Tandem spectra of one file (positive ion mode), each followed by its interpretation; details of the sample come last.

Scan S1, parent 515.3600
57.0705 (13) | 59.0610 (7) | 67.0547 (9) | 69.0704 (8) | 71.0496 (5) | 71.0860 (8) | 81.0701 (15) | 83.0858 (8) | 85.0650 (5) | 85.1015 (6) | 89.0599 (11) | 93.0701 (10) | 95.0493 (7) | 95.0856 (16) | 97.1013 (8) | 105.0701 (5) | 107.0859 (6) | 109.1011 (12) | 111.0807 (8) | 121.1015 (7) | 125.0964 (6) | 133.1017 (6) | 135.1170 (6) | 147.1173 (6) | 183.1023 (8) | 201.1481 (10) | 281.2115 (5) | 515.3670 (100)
Small ions: 147.1173 C11H15+, 135.1170 C10H15+, 133.1017 C10H13+, 125.0964 C8H13O+, 111.0807 C7H11O+, 109.1011 C8H13+, 107.0859 C8H11+, 105.0701 C8H9+, 97.1013 C7H13+, 95.0856 C7H11+, 93.0701 C7H9+, 89.0599 C4H9O2+, 85.1015 C6H13+, 85.0650 C5H9O+, 83.0858 C6H11+, 81.0701 C6H9+, 71.0860 C5H11+, 71.0496 C4H7O+, 69.0704 C5H9+, 67.0547 C5H7+, 59.0610 C2H7N2+, 57.0705 C4H9+. Formula candidates: C28H51O8+ (96% of fragment height). tR 293 s.

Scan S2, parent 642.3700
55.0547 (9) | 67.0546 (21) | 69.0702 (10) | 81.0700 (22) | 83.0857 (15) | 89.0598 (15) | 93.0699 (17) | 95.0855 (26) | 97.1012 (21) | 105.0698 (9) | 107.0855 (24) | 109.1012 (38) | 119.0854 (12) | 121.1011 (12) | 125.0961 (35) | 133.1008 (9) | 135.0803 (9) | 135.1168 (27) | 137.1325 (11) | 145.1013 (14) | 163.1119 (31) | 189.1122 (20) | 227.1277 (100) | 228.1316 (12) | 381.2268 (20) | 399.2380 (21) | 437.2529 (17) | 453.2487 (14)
Small ions: 145.1013 C11H13+, 137.1325 C10H17+, 135.1168 C10H15+, 133.1008 C10H13+, 119.0854 C9H11+, 109.1012 C8H13+, 107.0855 C8H11+, 105.0698 C8H9+, 97.1012 C7H13+, 95.0855 C7H11+, 93.0699 C7H9+, 89.0598 C4H9O2+, 83.0857 C6H11+, 81.0700 C6H9+, 69.0702 C5H9+, 67.0546 C5H7+, 55.0547 C4H7+. tR 249 s.

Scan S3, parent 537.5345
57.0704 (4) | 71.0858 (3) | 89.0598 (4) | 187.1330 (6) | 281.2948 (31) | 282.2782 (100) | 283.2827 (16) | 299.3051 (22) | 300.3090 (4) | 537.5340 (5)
[M+H]+ of C34H68N2O2; a weak lead is N-[2-(hexadecanoylamino)ethyl]hexadecanamide, CCCCCCCCCCCCCCCC(=O)NCCNC(=O)CCCCCCCCCCCCCCC or something close to it. Class: Fatty Acyls. tR 313 s.
Annotated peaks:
- 57.0704 C4H9+
- 281.2948 C18H37N2+
- 282.2782 C18H36NO+
- 299.3051 C18H39N2O+
- 537.5340 precursor
Chance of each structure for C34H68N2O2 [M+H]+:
- N-[2-(hexadecanoylamino)ethyl]hexadecanamide, CCCCCCCCCCCCCCCC(=O)NCCNC(=O)CCCCCCCCCCCCCCC (0.66)
- other (0.34)

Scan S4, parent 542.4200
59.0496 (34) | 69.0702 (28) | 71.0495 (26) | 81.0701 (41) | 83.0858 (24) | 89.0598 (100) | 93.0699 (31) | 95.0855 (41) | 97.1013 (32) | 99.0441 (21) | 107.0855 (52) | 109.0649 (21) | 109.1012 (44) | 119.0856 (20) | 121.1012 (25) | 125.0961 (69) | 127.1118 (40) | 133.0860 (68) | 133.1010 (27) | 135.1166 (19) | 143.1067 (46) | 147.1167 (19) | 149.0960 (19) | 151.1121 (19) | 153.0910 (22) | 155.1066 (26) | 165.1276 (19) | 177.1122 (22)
Small ions: 151.1121 C10H15O+, 147.1167 C11H15+, 135.1166 C10H15+, 133.1010 C10H13+, 119.0856 C9H11+, 109.1012 C8H13+, 107.0855 C8H11+, 97.1013 C7H13+, 95.0855 C7H11+, 93.0699 C7H9+, 89.0598 C4H9O2+, 83.0858 C6H11+, 81.0701 C6H9+, 71.0495 C4H7O+, 69.0702 C5H9+, 59.0496 C3H7O+. tR 237 s.

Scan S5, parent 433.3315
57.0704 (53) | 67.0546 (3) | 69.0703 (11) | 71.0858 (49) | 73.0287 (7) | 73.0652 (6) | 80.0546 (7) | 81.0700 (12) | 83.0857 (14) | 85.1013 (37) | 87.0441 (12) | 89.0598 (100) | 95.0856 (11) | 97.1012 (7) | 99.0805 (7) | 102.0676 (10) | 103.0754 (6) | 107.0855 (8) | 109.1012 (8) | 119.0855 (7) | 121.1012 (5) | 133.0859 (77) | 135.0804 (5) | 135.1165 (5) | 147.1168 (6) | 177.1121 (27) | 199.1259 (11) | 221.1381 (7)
Small ions: 147.1168 C11H15+, 135.1165 C10H15+, 119.0855 C9H11+, 109.1012 C8H13+, 107.0855 C8H11+, 97.1012 C7H13+, 95.0856 C7H11+, 89.0598 C4H9O2+, 87.0441 C4H7O2+, 85.1013 C6H13+, 83.0857 C6H11+, 81.0700 C6H9+, 73.0652 C4H9O+, 73.0287 C3H5O2+, 71.0858 C5H11+, 69.0703 C5H9+, 57.0704 C4H9+. tR 292 s.

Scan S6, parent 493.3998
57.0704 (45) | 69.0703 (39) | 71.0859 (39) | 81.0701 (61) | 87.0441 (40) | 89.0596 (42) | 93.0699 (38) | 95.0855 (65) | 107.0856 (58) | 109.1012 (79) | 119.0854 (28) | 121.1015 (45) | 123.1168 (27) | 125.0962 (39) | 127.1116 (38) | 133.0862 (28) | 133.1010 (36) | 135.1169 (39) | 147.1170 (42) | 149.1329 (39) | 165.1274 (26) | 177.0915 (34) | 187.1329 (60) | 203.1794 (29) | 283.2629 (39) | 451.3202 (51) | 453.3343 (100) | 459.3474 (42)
Small ions: 149.1329 C11H17+, 147.1170 C11H15+, 135.1169 C10H15+, 133.1010 C10H13+, 133.0862 C6H13O3+, 123.1168 C9H15+, 119.0854 C9H11+, 109.1012 C8H13+, 107.0856 C8H11+, 95.0855 C7H11+, 93.0699 C7H9+, 89.0596 C4H9O2+, 87.0441 C4H7O2+, 81.0701 C6H9+, 71.0859 C5H11+, 69.0703 C5H9+, 57.0704 C4H9+. tR 315 s.

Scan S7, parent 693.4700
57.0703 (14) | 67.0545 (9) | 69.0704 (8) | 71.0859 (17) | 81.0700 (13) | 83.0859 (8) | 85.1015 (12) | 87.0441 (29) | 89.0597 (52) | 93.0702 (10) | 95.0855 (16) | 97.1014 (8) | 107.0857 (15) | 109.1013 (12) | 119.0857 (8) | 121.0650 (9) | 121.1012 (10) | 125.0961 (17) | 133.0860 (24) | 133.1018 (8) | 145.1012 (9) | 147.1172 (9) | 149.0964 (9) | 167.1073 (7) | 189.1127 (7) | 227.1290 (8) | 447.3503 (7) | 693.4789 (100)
Small ions: 149.0964 C10H13O+, 147.1172 C11H15+, 145.1012 C11H13+, 133.1018 C10H13+, 121.0650 C8H9O+, 119.0857 C9H11+, 109.1013 C8H13+, 107.0857 C8H11+, 97.1014 C7H13+, 95.0855 C7H11+, 93.0702 C7H9+, 89.0597 C4H9O2+, 87.0441 C4H7O2+, 85.1015 C6H13+, 83.0859 C6H11+, 81.0700 C6H9+, 71.0859 C5H11+, 69.0704 C5H9+, 67.0545 C5H7+, 57.0703 C4H9+. Formula candidates: C36H70O10P+ (100% of fragment height). tR 262 s.

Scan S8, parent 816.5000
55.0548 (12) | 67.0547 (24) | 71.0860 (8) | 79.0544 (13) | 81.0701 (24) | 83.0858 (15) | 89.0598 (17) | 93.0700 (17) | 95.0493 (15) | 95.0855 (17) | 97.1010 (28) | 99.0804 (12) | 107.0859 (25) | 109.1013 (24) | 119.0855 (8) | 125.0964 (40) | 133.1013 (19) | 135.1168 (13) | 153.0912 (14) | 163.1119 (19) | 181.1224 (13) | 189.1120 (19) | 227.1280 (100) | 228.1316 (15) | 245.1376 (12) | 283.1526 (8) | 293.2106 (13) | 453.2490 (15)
Small ions: 135.1168 C10H15+, 133.1013 C10H13+, 125.0964 C8H13O+, 119.0855 C9H11+, 109.1013 C8H13+, 107.0859 C8H11+, 97.1010 C7H13+, 95.0855 C7H11+, 93.0700 C7H9+, 89.0598 C4H9O2+, 83.0858 C6H11+, 81.0701 C6H9+, 79.0544 C6H7+, 71.0860 C5H11+, 67.0547 C5H7+, 55.0548 C4H7+. tR 244 s.

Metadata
Organism or sample type: Homo sapiens
Acquired on: Q Exactive
Material: arm skin swab
Extract: ethanol-water (9:1)
Method: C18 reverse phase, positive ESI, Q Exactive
Time: day 6
